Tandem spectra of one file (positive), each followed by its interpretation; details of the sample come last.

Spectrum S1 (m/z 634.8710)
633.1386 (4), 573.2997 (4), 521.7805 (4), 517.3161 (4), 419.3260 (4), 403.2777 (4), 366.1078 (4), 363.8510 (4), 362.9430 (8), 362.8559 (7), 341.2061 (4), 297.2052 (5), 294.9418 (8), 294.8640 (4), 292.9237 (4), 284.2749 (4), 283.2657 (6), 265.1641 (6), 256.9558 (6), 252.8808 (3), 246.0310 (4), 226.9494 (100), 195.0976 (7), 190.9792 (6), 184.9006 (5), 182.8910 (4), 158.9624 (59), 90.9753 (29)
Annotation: Reads as inorganic or metal-containing ion. Observed at 6.9 min.

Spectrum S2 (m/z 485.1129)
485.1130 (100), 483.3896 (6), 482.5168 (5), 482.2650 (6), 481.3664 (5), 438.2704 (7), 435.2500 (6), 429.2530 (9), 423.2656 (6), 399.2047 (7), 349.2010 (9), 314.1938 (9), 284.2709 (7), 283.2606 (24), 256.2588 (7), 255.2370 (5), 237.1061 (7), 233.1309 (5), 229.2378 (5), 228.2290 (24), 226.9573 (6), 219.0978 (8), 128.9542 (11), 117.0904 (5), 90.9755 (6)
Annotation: Tentative composition C23H21F3N2NaO3S+. This ion alone may not settle the call. Observed at 6.8 min.

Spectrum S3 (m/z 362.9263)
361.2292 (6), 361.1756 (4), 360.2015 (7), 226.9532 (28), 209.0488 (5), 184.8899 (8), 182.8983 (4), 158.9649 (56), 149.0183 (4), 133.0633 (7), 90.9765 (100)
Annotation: Reads as inorganic or metal-containing ion. Observed at 6.8 min.

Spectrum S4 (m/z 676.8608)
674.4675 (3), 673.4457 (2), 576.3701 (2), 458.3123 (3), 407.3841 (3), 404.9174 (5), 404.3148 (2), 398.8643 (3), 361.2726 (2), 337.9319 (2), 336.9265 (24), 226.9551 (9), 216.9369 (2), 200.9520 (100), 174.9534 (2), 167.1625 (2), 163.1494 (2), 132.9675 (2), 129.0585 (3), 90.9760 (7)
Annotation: Reads as inorganic or metal-containing ion. Observed at 7.0 min.

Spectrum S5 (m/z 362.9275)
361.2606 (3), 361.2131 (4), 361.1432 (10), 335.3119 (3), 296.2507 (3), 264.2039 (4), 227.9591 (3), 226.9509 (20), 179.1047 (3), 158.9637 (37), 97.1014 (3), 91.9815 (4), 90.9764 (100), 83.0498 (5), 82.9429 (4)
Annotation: Reads as inorganic or metal-containing ion. Observed at 6.9 min.

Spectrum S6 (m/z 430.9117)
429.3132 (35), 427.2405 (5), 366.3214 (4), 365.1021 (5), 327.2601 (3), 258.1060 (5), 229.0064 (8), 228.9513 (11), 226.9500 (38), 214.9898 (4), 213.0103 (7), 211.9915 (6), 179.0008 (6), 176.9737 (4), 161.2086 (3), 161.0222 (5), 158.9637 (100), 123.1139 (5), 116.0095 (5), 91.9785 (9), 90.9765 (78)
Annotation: Reads as salt cluster ion (C6H6O12Na7+). Observed at 6.8 min.

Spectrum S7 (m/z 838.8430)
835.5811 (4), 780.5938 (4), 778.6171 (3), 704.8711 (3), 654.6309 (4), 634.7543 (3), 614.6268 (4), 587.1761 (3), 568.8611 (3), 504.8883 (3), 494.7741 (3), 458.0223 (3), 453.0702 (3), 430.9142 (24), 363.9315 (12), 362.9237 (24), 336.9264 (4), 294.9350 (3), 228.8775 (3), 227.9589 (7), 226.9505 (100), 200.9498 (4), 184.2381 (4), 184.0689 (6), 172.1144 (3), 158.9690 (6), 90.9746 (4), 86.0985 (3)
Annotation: Reads as salt cluster ion (C12H12O24Na13+). Observed at 7.0 min.

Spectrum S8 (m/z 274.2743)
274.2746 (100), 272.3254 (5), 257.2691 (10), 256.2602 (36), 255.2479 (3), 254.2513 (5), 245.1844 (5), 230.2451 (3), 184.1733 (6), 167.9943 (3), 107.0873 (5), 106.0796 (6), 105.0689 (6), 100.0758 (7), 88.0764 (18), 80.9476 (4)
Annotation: Likely formula C16H35NO2 ([M+H]+, ion C16H36NO2+). Observed at 7.0 min.

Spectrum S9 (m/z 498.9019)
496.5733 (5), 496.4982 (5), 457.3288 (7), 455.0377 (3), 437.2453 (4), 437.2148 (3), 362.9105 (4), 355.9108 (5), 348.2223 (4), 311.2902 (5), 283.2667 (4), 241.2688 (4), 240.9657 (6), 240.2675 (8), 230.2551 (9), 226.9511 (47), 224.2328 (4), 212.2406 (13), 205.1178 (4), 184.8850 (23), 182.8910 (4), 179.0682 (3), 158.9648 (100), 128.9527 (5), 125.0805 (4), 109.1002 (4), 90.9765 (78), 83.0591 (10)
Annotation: Reads as salt cluster ion (C7H3O10F6Na6+). Observed at 6.9 min.

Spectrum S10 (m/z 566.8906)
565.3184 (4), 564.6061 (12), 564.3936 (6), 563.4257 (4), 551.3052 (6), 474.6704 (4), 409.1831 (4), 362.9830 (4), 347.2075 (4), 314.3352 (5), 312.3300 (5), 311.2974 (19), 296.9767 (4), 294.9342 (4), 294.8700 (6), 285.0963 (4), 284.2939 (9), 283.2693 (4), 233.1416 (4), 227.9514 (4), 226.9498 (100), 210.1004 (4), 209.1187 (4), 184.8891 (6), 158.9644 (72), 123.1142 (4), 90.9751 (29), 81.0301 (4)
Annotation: Reads as salt cluster ion (C8O8F12Na5+). This scan alone may not settle the call. Observed at 7.0 min.

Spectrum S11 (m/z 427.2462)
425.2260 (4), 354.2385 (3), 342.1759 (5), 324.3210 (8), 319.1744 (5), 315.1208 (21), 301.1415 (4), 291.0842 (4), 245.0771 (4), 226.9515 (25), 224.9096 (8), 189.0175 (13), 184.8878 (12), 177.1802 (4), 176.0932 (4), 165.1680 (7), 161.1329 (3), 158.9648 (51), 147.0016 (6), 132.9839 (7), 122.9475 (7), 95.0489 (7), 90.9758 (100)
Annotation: Tentative composition C24H36NaO5+. This scan alone may not settle the call. Much of the strong signal is not assigned to this ion. Observed at 6.8 min.

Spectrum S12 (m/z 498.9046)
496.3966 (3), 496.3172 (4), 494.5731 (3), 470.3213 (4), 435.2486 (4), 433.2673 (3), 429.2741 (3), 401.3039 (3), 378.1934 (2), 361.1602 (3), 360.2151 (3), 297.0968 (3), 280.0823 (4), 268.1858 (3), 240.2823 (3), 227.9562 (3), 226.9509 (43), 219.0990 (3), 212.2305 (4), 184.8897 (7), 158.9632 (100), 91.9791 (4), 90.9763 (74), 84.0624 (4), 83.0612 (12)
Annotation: Reads as salt cluster ion (C7H3O10F6Na6+). Observed at 7.0 min.

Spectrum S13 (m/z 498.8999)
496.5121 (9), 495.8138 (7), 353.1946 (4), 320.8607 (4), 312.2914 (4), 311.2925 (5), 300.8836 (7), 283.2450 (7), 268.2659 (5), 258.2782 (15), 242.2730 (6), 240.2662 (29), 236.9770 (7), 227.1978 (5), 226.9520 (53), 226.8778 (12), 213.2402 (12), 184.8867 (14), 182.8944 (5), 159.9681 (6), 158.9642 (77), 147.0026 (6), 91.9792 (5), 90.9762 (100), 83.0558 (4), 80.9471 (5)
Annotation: Reads as inorganic or metal-containing ion. Observed at 6.8 min.

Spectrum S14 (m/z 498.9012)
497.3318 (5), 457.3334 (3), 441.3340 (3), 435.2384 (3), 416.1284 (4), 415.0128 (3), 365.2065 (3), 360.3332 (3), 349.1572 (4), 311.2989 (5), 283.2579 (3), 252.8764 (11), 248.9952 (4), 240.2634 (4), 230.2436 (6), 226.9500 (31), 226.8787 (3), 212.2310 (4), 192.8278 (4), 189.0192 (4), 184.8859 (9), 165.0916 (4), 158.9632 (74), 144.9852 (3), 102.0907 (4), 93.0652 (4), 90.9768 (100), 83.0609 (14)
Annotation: Reads as inorganic or metal-containing ion. Observed at 6.9 min.

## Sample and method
Acquired on: maXis
Extract: methanol
Time: 72 h anaerobic incubation
Run type: medium control
Strain: Bacteroides fragilis CL07T12C05
Medium: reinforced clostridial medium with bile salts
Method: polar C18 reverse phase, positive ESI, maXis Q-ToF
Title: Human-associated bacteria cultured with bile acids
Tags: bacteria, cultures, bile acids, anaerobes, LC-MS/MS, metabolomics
